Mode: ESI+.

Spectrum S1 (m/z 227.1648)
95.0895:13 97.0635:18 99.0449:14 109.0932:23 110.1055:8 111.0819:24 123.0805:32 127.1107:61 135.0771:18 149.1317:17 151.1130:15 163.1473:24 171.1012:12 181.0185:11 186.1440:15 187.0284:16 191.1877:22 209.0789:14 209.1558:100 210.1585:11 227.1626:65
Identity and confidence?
Composition C13H23O3+; not identified further. A better scan would help confirm this. RT 2.9 min.

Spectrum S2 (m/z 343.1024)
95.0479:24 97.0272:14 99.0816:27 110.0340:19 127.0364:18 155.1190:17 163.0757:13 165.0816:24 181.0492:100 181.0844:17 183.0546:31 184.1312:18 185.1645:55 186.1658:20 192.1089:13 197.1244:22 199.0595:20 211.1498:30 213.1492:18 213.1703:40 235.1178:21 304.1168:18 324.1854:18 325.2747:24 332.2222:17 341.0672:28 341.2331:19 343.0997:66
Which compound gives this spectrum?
Composition C15H19O9+; not identified further. A better scan would help confirm this. Some main peaks are unassigned, so the spectrum may be mixed. RT 2.8 min.

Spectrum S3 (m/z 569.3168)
176.1094:2 193.0896:2 225.0780:2 232.0950:2 249.1130:18[C14H17O4+] 251.1167:1 264.0794:2 267.1234:12[C14H19O5+] 268.1284:3 283.1536:1[C15H23O5+] 293.1275:2 295.0796:1 297.0253:1 307.1435:2 309.1615:2 319.1140:2 341.0585:2 343.0704:2 373.0967:2[C10H22NaO13+] 381.0542:2 381.1531:2 472.2175:1 481.2595:1[C20H42NaO11+ (loss of C4H8O2)] 501.9511:2 549.3387:2 566.3874:3 567.3651:1 569.3120:100[C24H50NaO13+ precursor]
Identity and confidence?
Tentatively dodecaethylene glycol, OCCOCCOCCOCCOCCOCCOCCOCCOCCOCCOCCOCCO (C24H50O13, [M+Na]+). Another ion of the same compound would help confirm this. RT 2.8 min.

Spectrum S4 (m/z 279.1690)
86.0958:8[C5H12N+] 91.0550:7[C7H7+] 111.1152:6 120.0811:85[C8H10N+] 125.1340:6 133.0639:6[C9H9O+] 167.1031:7 195.1093:4 201.1269:5[C14H17O+ (loss of CH6N2O2)] 220.0963:4[C12H14NO3+ (loss of C3H9N)] 230.9842:4 233.1368:5 233.1592:7 237.0920:5 260.1293:7 261.1606:5[C15H21N2O2+ (loss of H2O)] 262.1501:5 263.1131:5 279.1691:100[C15H23N2O3+ precursor]
Annotation?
[M+H]+ of C15H22N2O3; a weak lead is Phenylalanylisoleucine, CCC(C)C(NC(=O)C(N)Cc1ccccc1)C(=O)O or something close to it. Class: Carboxylic acids and derivatives. RT 2.6 min.
Candidates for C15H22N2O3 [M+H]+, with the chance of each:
Phenylalanylisoleucine, CCC(C)C(NC(=O)C(N)Cc1ccccc1)C(=O)O, p=0.14
H-Phe-Leu-OH, CC(C)CC(NC(=O)C(N)Cc1ccccc1)C(=O)O, p=0.05
something else, p=0.81

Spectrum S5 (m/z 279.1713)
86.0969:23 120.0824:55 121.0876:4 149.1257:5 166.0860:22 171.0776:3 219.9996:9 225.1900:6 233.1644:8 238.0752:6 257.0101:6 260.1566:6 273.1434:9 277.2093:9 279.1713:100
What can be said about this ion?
Composition C15H23N2O3+; not identified further. A better scan would help confirm this. RT 2.6 min.

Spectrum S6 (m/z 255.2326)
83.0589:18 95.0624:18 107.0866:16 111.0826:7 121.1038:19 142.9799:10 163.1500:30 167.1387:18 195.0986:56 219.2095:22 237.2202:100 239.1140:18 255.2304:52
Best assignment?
Ion C16H31O2+, likely [M+H]+ of C16H30O2; structure open. RT 2.6 min.

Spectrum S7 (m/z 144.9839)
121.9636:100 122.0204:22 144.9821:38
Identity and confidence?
Tentative composition C5H2N2NaS+. A better scan would help confirm this. Some main peaks are unassigned, so the spectrum may be mixed. RT 2.8 min.

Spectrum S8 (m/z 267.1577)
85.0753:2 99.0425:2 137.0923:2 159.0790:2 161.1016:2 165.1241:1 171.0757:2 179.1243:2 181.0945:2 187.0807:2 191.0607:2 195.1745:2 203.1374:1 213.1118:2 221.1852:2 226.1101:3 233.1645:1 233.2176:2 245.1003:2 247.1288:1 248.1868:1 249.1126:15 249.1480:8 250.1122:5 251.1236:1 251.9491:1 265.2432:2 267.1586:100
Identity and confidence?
Tentative composition C15H23O4+. A better scan would help confirm this. RT 2.6 min.

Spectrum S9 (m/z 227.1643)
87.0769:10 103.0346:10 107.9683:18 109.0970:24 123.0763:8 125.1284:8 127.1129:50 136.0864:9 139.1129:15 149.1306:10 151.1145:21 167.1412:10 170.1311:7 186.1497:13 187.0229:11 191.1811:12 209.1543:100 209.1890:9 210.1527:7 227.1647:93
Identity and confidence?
Composition C13H23O3+; not identified further. A better scan would help confirm this. RT 2.9 min.

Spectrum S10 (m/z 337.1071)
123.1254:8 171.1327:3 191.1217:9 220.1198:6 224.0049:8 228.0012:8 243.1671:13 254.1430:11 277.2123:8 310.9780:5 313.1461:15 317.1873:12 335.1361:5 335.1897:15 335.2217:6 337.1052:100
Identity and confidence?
Tentative composition C18H18NaO5+. Another ion of the same compound would help confirm this. RT 2.6 min.

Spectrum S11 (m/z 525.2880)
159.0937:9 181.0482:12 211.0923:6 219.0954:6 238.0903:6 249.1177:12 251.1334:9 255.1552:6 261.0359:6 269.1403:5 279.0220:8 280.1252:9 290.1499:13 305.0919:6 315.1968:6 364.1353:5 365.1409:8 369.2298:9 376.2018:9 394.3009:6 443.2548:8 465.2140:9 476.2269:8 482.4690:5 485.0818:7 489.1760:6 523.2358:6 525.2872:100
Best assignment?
Composition C22H46NaO12+; not identified further. Another ion of the same compound would help confirm this. RT 2.8 min.

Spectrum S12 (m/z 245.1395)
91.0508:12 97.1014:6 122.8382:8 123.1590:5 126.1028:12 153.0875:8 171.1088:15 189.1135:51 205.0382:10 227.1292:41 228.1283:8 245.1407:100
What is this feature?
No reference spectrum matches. Candidate ion formulas, none certain: C13H17N4O+ 0.50. The first would be C13H16N4O as [M+H]+. Under C13H17N4O+: peaks explained: 227.1292 C13H15N4+, 189.1135 C10H13N4+, 126.1028 C6H12N3+, 97.1014 C7H13+. Losses from the precursor: H2O to 227.1292. RT 3.0 min.

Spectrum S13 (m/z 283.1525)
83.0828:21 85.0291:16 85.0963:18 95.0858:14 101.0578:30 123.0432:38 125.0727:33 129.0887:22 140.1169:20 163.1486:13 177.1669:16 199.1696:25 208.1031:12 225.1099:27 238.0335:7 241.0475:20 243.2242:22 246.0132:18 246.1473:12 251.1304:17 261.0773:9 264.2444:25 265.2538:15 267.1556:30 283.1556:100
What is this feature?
Tentative composition C15H23O5+. A better scan would help confirm this. Some main peaks are unassigned, so the spectrum may be mixed. RT 2.9 min.

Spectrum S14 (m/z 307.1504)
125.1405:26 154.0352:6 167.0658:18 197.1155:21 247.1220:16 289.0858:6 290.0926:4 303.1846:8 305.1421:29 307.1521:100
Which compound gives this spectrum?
Tentative composition C15H24NaO5+. A better scan would help confirm this. RT 2.8 min.

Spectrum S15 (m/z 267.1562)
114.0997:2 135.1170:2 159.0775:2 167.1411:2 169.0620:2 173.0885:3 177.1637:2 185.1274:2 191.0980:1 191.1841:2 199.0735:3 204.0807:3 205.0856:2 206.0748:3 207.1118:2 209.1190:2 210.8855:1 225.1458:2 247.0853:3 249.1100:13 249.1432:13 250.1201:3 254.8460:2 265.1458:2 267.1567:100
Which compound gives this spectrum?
Tentative composition C15H23O4+. A better scan would help confirm this. RT 2.6 min.

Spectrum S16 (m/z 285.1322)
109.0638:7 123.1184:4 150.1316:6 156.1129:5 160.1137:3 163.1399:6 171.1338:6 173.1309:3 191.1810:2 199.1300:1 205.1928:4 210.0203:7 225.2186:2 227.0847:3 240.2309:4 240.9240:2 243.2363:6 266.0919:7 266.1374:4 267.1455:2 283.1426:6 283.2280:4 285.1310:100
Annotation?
Composition C12H22NaO6+; not identified further. Another ion of the same compound would help confirm this. RT 3.0 min.

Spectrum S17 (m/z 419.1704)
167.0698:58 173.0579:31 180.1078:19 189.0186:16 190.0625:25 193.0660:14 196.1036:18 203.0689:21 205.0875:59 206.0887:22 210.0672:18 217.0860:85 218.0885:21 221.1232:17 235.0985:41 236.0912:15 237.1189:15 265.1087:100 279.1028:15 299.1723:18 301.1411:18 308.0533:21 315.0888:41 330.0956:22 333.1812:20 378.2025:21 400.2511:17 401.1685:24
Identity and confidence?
Tentatively syringaresinol, COc1cc(C2OCC3C(c4cc(OC)c(O)c(OC)c4)OCC23)cc(OC)c1O (C22H26O8, [M+H]+). RT 3.0 min.

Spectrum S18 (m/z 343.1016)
81.0682:11 86.0989:7 99.0443:7[C5H7O2+] 109.0265:6 132.0149:4 137.0548:5 163.0741:7[C10H11O2+] 167.1452:5 172.0682:4 181.0495:100[C9H9O4+] 185.1579:10 198.0466:4 213.1605:7 225.1359:6 233.0830:6 248.0887:8 267.1667:4 289.2229:7 322.1467:4 325.0929:6[C15H17O8+ (loss of H2O)] 325.1966:5 326.0935:4 341.1745:4 343.1015:20[C15H19O9+ precursor]
Identity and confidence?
Tentative composition C15H19O9+. RT 2.8 min.

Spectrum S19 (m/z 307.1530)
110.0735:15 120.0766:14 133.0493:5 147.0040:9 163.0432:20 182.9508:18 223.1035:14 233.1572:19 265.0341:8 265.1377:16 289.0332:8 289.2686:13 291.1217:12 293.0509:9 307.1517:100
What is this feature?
Tentative composition C15H24NaO5+. A better scan would help confirm this. RT 2.8 min.

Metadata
Sample origin: Homo sapiens
Acquired on: maXis
Preparation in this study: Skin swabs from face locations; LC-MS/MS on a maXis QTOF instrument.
Sample metadata: material: facial skin swab; time: day 14, 88 hours after use; treatment: Colgate facial cleanser
Title: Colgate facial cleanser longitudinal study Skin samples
Keywords: Facial cleanser, skin, temporal
Repository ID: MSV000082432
